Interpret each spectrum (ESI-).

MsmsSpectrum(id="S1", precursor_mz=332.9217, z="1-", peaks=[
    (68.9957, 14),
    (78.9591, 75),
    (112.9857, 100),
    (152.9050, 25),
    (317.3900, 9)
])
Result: Likely inorganic or metal-containing ion. Estimated probability 0.80. Retention 0.5 min. Energy setting: 60.

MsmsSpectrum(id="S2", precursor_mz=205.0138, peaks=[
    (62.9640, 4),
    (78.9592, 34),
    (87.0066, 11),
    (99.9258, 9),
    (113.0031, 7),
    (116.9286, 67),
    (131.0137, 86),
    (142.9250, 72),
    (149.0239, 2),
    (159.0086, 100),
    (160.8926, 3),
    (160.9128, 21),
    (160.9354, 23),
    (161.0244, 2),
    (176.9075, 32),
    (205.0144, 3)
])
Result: Neutral losses: CH2O2 to 159.0086, C2H2O3 to 131.0137. No confident formula. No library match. Retention 0.5 min. Energy setting: 60.

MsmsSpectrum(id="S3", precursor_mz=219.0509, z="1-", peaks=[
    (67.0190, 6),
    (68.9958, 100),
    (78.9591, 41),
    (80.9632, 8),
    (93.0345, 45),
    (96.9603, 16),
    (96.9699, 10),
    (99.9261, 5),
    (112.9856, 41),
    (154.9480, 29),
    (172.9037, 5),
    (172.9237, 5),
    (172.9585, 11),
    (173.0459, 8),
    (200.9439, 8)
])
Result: Ion formula C8H11O7-; adduct and structure open. Some main peaks are unassigned, so the spectrum may be mixed. Retention 0.5 min. Energy setting: 60.

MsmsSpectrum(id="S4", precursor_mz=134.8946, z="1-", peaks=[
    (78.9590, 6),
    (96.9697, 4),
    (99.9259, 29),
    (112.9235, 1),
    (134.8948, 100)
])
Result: Likely inorganic or metal-containing ion. Estimated probability 0.80. Retention 0.5 min. Energy setting: 60.

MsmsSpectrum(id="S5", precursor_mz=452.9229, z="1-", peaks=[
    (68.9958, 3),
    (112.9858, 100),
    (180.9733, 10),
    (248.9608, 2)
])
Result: Probably not a sample metabolite as such: salt cluster ion, C7H7O14Na6-. Estimated probability 0.96. Retention 0.4 min. Energy setting: 60.

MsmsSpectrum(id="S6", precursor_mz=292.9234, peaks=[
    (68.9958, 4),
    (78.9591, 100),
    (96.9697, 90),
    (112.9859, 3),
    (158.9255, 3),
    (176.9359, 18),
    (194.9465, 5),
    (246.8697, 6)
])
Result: Likely inorganic or metal-containing ion. Estimated probability 0.80. Retention 0.6 min. Energy setting: 60.

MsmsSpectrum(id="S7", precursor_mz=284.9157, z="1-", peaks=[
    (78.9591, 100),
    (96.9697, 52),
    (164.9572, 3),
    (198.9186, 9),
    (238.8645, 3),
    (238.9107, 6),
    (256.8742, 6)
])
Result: Likely inorganic or metal-containing ion. Estimated probability 0.80. Retention 0.6 min. Energy setting: 60.

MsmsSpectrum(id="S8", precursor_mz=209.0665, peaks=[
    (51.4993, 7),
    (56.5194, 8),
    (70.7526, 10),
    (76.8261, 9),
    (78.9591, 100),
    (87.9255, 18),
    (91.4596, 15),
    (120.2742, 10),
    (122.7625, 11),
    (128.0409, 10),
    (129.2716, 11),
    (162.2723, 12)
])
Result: Ion formula probably C7H13O7-. Some main peaks are unassigned, so the spectrum may be mixed. Retention 0.5 min. Energy setting: 60.

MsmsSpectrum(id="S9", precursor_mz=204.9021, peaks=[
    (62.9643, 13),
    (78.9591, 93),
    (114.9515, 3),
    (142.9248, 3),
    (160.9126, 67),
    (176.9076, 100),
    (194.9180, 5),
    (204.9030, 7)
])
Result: Likely inorganic or metal-containing ion. Estimated probability 0.80. Retention 0.6 min. Energy setting: 60.

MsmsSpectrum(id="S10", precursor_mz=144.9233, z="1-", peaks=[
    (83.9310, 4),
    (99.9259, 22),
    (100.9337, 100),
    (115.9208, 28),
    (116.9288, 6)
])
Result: Likely inorganic or metal-containing ion. Estimated probability 0.80. Retention 0.5 min. Energy setting: 60.

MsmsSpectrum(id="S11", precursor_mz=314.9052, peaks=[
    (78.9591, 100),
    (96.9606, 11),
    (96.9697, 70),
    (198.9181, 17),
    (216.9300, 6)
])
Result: Likely inorganic or metal-containing ion. Estimated probability 0.80. Retention 0.6 min. Energy setting: 60.

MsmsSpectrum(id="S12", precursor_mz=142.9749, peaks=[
    (51.0536, 5),
    (71.0138, 14),
    (75.0088, 7),
    (78.9591, 100, "O3P-"),
    (85.0293, 8),
    (85.9774, 7),
    (96.9697, 46, "H2O4P-"),
    (97.9309, 7),
    (98.9392, 27),
    (113.9265, 8),
    (114.9520, 19)
])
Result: Ion formula probably CH4O6P-. Estimated probability 0.87. Retention 0.6 min. Energy setting: 60.

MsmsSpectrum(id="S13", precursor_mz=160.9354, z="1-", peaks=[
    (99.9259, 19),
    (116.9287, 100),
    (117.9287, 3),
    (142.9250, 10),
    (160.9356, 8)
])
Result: Likely inorganic or metal-containing ion. Estimated probability 0.80. Retention 0.5 min. Energy setting: 60.

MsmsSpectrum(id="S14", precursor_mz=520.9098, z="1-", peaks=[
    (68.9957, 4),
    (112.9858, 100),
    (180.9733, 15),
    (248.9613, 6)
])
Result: Likely inorganic or metal-containing ion. Estimated probability 0.80. Retention 0.5 min. Energy setting: 60.

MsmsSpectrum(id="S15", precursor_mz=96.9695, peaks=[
    (78.9591, 100, "O3P-"),
    (96.9698, 9, "H2O4P- precursor")
])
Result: Ion formula probably H2O4P-. Another ion of the same compound would help confirm this. Estimated probability 0.76. Retention 0.6 min. Energy setting: 60.

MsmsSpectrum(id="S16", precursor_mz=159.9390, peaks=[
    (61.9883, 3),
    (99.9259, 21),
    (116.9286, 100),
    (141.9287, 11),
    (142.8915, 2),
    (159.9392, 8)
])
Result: Likely inorganic or metal-containing ion. Estimated probability 0.80. Retention 0.5 min. Energy setting: 60.

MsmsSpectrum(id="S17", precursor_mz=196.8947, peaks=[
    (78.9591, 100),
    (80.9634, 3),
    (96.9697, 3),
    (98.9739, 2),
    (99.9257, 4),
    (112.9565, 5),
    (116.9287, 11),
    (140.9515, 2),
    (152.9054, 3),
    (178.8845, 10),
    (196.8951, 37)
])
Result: Likely inorganic or metal-containing ion. Estimated probability 0.80. Retention 0.6 min. Energy setting: 60.

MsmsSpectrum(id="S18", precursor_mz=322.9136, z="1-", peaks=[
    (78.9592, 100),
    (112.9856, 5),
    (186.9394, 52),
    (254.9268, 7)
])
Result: Likely inorganic or metal-containing ion. Estimated probability 0.80. Retention 0.5 min. Energy setting: 60.

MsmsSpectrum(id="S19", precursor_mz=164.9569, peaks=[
    (78.9591, 100, "O3P-"),
    (96.9697, 52, "H2O4P-")
])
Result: [M+Na-2H]- of CH5O6P; a weak lead is dihydroxymethyl dihydrogen phosphate, O=P(O)(O)OC(O)O or something close to it. Another ion of the same compound would help confirm this. Estimated probability 0.51. Retention 0.5 min. Energy setting: 60.

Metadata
Instrument: Thermo Q Exactive Orbitrap
Preparation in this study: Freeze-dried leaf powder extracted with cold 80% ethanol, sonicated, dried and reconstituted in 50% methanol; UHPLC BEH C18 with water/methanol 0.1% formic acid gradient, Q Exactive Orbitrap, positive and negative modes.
Run type: standard
Material: salicylic acid, abscisic acid, jasmonic acid, hydroxytyrosol mix
Method: negative mode
This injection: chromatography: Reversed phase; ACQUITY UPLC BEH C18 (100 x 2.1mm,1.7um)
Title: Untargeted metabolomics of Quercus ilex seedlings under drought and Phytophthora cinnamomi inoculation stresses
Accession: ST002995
